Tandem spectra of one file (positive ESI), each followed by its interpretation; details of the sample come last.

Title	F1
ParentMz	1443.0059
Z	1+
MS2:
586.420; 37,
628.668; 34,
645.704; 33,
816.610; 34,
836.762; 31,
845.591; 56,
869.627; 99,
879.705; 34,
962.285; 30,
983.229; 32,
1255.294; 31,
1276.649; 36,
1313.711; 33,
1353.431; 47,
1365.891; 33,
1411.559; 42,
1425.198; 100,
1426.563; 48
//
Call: Ion formula probably C79H146NO17P2+. This scan alone may not settle the call. Some main peaks are unassigned, so the spectrum may be mixed. RT 65.0 min.

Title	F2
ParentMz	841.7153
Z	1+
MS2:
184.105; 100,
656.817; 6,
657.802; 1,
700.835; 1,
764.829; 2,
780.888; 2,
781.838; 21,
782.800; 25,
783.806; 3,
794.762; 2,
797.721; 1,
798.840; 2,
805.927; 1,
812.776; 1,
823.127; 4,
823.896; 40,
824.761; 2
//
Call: Ion formula probably C49H98N2O6P+. This scan alone may not settle the call. Some main peaks are unassigned, so the spectrum may be mixed. RT 64.5 min.

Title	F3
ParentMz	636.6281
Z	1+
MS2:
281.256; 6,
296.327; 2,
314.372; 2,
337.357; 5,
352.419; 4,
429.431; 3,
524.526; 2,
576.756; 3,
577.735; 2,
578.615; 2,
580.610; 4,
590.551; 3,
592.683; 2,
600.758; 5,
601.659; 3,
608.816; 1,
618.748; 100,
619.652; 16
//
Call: Ion formula probably C41H82NO3+. RT 64.4 min.

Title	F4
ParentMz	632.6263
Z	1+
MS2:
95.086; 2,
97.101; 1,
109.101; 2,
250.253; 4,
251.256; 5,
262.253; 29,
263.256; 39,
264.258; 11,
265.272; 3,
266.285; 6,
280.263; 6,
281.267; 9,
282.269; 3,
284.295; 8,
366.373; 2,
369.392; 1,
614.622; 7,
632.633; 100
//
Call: Ion formula probably C42H80NO2+. The selected precursor is its M+2 isotope peak. RT 64.2 min.

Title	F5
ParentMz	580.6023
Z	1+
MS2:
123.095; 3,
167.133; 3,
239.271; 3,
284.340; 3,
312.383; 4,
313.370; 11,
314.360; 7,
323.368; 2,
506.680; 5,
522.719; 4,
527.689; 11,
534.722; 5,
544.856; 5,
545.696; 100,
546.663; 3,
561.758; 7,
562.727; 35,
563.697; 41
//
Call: Ion formula probably C38H78NO2+. This scan alone may not settle the call. RT 64.0 min.

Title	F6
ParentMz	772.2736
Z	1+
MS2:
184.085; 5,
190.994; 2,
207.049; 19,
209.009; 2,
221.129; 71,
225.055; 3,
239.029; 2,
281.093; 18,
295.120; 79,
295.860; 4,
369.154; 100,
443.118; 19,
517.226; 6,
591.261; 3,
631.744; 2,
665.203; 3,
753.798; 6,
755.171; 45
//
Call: Likely siloxane background ion. This scan alone may not settle the call. Confidence 0.93. RT 64.7 min.

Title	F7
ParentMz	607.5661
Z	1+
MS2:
137.137; 10,
151.129; 4,
165.112; 4 "C7H17O4+",
193.171; 4,
249.282; 19,
267.269; 100 "C18H35O+",
267.982; 5,
325.401; 5,
341.387; 4,
495.289; 3,
551.440; 28,
588.728; 10,
589.742; 22,
590.849; 4
//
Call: Ion formula probably C39H75O4+. RT 64.8 min.

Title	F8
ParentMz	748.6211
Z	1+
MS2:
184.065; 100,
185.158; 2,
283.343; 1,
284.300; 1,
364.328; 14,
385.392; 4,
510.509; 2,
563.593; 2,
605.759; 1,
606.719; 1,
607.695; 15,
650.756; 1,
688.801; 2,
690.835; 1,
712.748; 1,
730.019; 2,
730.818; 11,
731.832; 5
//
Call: Ion formula probably C42H87NO7P+. This scan alone may not settle the call. Confidence 0.80. RT 64.3 min.

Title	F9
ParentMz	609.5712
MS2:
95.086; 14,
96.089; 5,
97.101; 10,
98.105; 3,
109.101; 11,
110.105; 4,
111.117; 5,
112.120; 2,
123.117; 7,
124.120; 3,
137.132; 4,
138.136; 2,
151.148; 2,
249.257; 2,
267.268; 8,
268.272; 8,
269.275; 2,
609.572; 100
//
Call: Ion formula probably C39H75O4+. The selected precursor is its M+2 isotope peak. Confidence 0.70. RT 65.0 min.

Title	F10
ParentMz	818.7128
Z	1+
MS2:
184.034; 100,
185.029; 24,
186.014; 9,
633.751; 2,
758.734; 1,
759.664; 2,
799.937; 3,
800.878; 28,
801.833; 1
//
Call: Ion formula probably C46H97N3O6P+. This scan alone may not settle the call. RT 64.5 min.

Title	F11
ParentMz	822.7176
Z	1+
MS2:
184.073; 7,
252.269; 13 "C17H34N+",
264.269; 100 "C18H34N+",
265.272; 6,
266.284; 1,
280.300; 3,
282.279; 13 "C18H36NO+",
292.300; 26 "C20H38N+",
293.303; 2,
310.310; 3,
396.420; 3,
630.655; 1,
642.655; 3,
644.670; 6 "C44H86NO+",
660.665; 3,
822.710; 1 "C50H96NO7+ (precursor)"
//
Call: A weak lead: HexCer 44:1;O2, C50H97NO8, [M+H-H2O]+. Confidence 0.51. RT 65.0 min.

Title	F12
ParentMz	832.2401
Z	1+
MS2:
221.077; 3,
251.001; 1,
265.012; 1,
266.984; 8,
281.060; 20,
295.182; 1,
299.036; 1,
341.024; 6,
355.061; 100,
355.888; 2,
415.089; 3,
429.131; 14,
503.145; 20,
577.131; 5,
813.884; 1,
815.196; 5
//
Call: Likely siloxane background ion. This scan alone may not settle the call. Confidence 0.93. RT 64.6 min.

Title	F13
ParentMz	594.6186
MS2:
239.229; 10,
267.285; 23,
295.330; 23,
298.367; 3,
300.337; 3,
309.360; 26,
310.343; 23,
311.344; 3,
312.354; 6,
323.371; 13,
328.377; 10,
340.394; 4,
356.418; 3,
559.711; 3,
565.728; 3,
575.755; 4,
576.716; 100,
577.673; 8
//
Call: Ion formula probably C39H80NO2+. This scan alone may not settle the call. RT 64.2 min.

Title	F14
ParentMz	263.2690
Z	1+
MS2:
95.086; 1,
109.101; 1,
132.138; 100 "C7H18NO+",
146.154; 2,
245.227; 1
//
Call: Ion formula probably C14H35N2O2+. Confidence 0.63. RT 64.3 min.

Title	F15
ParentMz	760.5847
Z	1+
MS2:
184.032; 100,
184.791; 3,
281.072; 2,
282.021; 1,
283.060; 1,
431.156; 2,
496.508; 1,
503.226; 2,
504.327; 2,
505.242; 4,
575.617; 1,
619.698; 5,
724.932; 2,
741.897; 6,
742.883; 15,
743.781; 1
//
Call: Ion formula probably C42H83NO8P+. This scan alone may not settle the call. RT 64.5 min.

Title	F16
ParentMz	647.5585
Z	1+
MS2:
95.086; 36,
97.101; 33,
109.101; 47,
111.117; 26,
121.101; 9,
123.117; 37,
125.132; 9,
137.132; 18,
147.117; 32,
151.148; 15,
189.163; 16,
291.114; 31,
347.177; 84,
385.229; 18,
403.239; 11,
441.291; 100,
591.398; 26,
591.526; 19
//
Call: Ion formula probably C39H76NaO5+. Another ion of the same compound would help confirm this. RT 65.0 min.

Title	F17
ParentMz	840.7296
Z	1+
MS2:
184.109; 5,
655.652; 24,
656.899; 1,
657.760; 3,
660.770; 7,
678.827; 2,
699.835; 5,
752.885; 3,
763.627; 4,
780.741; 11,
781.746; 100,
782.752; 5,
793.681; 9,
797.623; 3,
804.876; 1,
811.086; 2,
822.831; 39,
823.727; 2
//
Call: Ion formula probably C50H98NO8+. Some main peaks are unassigned, so the spectrum may be mixed. RT 64.9 min.

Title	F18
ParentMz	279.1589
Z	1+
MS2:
95.086; 2,
109.101; 2,
121.101; 1,
123.081; 2,
123.116; 2,
149.023; 100 "C8H5O3+",
152.132; 1,
261.225; 1
//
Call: Tentatively Dibutyl phthalate, CCCCOC(=O)c1ccccc1C(=O)OCCCC or a related isomer (C16H22O4, [M+H]+). Likely class: Benzene and substituted derivatives. Confidence 0.52. RT 64.0 min.
Structure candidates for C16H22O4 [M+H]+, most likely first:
Dibutyl phthalate, CCCCOC(=O)c1ccccc1C(=O)OCCCC (0.52)
Diisobutyl phthalate, CC(C)COC(=O)c1ccccc1C(=O)OCC(C)C (0.07)
MEHP, CCCCC(CC)COC(=O)c1ccccc1C(=O)O (0.05)
something else (0.36)

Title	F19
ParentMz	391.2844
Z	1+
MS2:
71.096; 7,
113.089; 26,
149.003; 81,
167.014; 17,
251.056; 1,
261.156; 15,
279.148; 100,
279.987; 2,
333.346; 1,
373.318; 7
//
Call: Ion formula probably C24H39O4+. This scan alone may not settle the call. Some main peaks are unassigned, so the spectrum may be mixed. RT 64.6 min.

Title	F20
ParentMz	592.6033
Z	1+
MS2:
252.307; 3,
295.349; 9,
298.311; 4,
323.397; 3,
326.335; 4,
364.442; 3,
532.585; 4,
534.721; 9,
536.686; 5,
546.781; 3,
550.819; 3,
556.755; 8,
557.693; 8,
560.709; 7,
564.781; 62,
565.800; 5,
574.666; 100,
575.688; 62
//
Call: Composition C39H78NO2+; not identified further. This scan alone may not settle the call. RT 63.9 min.

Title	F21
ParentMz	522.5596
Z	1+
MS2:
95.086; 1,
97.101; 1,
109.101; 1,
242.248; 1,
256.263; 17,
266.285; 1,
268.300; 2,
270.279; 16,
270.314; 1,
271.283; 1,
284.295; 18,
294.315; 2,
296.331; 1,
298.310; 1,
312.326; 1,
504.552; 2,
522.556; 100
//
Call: Ranked ion formulas (unconfirmed): C35H72NO+, score 0.89. If right, neutral C35H71NO, [M+H]+. Under C35H72NO+: assigned ions: 504.552 C35H70N+, 298.310 C19H40NO+, 294.315 C20H40N+, 284.295 C18H38NO+, 270.279 C17H36NO+, 268.300 C18H38N+, 256.263 C16H34NO+, 242.248 C15H32NO+, 97.101 C7H13+. RT 64.0 min.

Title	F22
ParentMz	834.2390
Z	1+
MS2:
221.056; 4,
266.978; 11,
268.968; 5,
281.025; 26,
282.024; 12 "C11H8NO8+",
283.016; 11 "C4H11O14+",
341.045; 7,
355.094; 100 "C23H15O4+",
356.087; 57 "C19H16O7+•",
357.057; 79,
429.088; 13,
430.112; 7 "C21H20NO9+",
431.116; 13,
503.173; 11 "C22H31O13+",
504.172; 9 "C21H30NO13+",
505.179; 22,
579.187; 7 "C31H31O11+",
817.323; 10
//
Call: Ion formula probably C38H44NO20+. This scan alone may not settle the call. Confidence 0.62. RT 64.6 min.

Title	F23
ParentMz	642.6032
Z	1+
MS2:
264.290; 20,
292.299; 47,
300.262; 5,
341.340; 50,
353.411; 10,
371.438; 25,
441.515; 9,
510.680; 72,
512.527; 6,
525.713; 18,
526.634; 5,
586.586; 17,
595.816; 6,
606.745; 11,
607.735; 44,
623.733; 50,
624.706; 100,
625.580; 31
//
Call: Ion formula probably C39H80NO5+. RT 64.8 min.

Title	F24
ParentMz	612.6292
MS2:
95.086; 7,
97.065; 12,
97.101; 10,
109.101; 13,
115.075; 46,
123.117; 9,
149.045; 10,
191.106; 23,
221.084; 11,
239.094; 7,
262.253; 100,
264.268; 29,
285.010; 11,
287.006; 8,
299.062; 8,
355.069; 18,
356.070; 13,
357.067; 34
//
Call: Fragments with one fitting formula: 123.117 C9H15+, 109.101 C8H13+, 97.101 C7H13+, 95.086 C7H11+. RT 64.7 min.

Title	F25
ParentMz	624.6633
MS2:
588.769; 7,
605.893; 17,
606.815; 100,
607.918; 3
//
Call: Likely inorganic or metal-containing ion. Confidence 0.65. RT 64.7 min.

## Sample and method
Organism: Homo sapiens
Mass spectrometer: LTQ Orbitrap Velos
Preparation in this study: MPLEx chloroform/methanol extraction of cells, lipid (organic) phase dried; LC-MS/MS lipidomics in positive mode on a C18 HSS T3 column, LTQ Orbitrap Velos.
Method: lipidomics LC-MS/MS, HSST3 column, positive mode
Material: primary lung fibroblasts
Time: 36 h
Treatment: mock infection (control)
Dataset: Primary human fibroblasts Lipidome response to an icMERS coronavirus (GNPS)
